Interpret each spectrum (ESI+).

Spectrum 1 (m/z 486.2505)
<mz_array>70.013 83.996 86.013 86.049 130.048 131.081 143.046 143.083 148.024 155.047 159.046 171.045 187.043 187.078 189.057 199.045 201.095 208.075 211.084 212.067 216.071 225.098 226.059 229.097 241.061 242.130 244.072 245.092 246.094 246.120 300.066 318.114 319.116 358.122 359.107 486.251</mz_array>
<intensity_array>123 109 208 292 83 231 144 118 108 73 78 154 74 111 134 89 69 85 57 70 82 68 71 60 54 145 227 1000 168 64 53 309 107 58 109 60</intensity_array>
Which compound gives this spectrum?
Small ions: 131.081 C5H11N2O2+. No formula scored well. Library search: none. Elutes at 2.0 min.

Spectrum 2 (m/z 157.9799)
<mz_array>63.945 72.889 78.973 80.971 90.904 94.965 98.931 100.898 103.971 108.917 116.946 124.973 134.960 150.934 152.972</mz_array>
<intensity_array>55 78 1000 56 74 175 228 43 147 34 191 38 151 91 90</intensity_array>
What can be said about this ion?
Likely inorganic or metal-containing ion. Estimated probability 0.80. Elutes at 3.3 min.

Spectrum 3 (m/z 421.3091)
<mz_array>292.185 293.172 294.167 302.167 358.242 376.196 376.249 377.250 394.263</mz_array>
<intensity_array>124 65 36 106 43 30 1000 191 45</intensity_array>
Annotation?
Losses from the precursor: C2H7N to 376.249. Formula candidates: C24H41N2O4+, score 0.09. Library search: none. Elutes at 4.6 min.

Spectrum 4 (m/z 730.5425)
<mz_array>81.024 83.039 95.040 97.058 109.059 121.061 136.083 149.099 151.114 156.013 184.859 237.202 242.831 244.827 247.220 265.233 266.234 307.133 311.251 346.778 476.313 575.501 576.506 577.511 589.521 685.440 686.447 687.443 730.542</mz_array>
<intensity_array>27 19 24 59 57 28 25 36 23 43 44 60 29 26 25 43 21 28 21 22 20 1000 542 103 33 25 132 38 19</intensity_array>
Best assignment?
Composition C40H77NO8P+; not identified further. Likely class: Glycerophospholipids. A better scan would help confirm this. Estimated probability 0.96. Elutes at 6.4 min.
Assigned peaks: 575.501: C37H67O4+; 730.542: precursor

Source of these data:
Source: Paenibacillus peoriae
Acquired on: impact HD
Study design: Four DSMZ bacterial strains were cultured in four DSMZ media at two temperatures and extracted with methanol or water by C18 SPE. The exometabolome was profiled by LC-MS/MS to validate the predicted ngercheumicin nonribosomal peptide cluster of Photobacterium galatheae.
Run details: medium: DSMZ medium 514; setting: growth temperature 28 C; strain: DSM 8320; extract: water
Title: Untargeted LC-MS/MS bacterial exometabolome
Tags: Natural products
MassIVE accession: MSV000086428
